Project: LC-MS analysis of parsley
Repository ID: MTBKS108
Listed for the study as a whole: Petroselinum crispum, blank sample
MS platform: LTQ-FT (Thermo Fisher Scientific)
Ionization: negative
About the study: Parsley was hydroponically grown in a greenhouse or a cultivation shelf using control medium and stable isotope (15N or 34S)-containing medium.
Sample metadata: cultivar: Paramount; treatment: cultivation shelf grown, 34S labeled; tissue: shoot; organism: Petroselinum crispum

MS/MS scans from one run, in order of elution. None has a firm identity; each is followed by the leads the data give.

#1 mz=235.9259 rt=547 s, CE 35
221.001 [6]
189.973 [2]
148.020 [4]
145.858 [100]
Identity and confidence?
Likely inorganic or metal-containing ion. (p = 0.65)

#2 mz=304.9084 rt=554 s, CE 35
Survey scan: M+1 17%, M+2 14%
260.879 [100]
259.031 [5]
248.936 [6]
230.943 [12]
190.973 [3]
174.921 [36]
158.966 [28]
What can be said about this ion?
Likely inorganic or metal-containing ion. (p = 0.65)

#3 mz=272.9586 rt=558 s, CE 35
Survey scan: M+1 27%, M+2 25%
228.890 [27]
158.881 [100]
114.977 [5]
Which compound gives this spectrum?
Likely inorganic or metal-containing ion. This scan alone may not settle the call. (p = 0.78)

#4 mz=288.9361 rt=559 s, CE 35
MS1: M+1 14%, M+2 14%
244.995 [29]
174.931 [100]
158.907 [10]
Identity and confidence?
Likely inorganic or metal-containing ion. (p = 0.65)

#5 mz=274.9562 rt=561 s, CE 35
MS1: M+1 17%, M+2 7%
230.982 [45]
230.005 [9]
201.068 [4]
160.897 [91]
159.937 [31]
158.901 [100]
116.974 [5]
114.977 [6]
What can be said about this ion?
Likely inorganic or metal-containing ion. (p = 0.65)

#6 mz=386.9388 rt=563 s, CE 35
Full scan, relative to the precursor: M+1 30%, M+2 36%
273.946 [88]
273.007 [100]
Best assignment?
Likely inorganic or metal-containing ion. This scan alone may not settle the call. (p = 0.78)

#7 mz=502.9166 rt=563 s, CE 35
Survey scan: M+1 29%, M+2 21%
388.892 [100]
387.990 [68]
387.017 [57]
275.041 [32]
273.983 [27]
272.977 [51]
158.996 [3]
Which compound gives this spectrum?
Likely inorganic or metal-containing ion. This scan alone may not settle the call. (p = 0.78)

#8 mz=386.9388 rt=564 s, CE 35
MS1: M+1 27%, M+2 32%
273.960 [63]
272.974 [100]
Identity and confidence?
Likely inorganic or metal-containing ion. This scan alone may not settle the call. (p = 0.78)

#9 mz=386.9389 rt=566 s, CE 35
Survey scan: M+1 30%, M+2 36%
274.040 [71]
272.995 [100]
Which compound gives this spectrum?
Likely inorganic or metal-containing ion. This scan alone may not settle the call. (p = 0.78)

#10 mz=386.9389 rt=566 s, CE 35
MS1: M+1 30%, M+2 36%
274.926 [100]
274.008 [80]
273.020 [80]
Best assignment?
Likely inorganic or metal-containing ion. This scan alone may not settle the call. (p = 0.78)

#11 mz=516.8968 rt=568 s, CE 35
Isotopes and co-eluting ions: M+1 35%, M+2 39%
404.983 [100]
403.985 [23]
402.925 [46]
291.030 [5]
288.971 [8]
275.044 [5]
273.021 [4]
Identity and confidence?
Likely inorganic or metal-containing ion. This scan alone may not settle the call. (p = 0.78)

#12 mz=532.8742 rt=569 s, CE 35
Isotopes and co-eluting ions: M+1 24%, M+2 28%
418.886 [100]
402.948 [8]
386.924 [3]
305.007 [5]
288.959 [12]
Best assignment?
Likely inorganic or metal-containing ion. This scan alone may not settle the call. (p = 0.78)

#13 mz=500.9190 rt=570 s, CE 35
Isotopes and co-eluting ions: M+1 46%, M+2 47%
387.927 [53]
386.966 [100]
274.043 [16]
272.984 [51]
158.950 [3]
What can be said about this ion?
Likely inorganic or metal-containing ion. (p = 0.80)

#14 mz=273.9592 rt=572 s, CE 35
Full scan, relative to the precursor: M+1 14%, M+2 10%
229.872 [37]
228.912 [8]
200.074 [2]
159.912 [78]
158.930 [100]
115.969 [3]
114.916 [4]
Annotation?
Likely inorganic or metal-containing ion. (p = 0.80)

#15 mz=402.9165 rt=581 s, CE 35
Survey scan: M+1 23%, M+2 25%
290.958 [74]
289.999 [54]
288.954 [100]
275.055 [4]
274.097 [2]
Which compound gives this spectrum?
Likely inorganic or metal-containing ion. (p = 0.80)

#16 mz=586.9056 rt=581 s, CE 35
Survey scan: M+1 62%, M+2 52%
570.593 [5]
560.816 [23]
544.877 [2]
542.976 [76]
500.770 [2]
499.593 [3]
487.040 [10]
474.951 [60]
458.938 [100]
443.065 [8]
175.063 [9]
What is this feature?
Likely inorganic or metal-containing ion. (p = 0.65)

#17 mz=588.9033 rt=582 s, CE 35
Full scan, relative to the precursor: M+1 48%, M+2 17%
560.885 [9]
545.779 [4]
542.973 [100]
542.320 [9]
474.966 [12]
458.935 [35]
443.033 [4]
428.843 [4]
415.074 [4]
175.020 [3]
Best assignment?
Likely inorganic or metal-containing ion. (p = 0.65)

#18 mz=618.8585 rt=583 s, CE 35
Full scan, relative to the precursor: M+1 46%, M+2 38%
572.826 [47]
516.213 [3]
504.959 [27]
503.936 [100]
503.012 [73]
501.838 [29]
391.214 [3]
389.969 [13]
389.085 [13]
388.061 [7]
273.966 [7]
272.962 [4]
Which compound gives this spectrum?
Likely inorganic or metal-containing ion. (p = 0.65)

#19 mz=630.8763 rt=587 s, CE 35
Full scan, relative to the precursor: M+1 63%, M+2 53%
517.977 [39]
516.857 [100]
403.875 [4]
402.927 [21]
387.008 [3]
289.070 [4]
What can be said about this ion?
Likely inorganic or metal-containing ion. (p = 0.65)

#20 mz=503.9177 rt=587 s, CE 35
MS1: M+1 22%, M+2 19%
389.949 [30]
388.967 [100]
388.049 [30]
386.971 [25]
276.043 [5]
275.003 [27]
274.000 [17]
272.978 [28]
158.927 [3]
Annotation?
Likely inorganic or metal-containing ion. (p = 0.65)

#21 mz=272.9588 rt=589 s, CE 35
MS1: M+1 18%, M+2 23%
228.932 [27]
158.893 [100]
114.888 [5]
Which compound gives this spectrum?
Likely inorganic or metal-containing ion. (p = 0.65)

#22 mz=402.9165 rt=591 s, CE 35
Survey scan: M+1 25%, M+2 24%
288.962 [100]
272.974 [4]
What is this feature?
Likely inorganic or metal-containing ion. This scan alone may not settle the call. (p = 0.78)

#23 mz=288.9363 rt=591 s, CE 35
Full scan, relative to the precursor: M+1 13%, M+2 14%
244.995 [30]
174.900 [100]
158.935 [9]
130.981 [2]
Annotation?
Likely inorganic or metal-containing ion. This scan alone may not settle the call. (p = 0.78)

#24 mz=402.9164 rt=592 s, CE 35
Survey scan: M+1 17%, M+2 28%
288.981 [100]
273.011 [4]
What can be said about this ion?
Likely inorganic or metal-containing ion. This scan alone may not settle the call. (p = 0.78)

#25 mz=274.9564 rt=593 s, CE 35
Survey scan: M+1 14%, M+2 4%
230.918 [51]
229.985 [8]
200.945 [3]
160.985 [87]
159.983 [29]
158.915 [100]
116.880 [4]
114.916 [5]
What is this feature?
Likely inorganic or metal-containing ion. (p = 0.65)
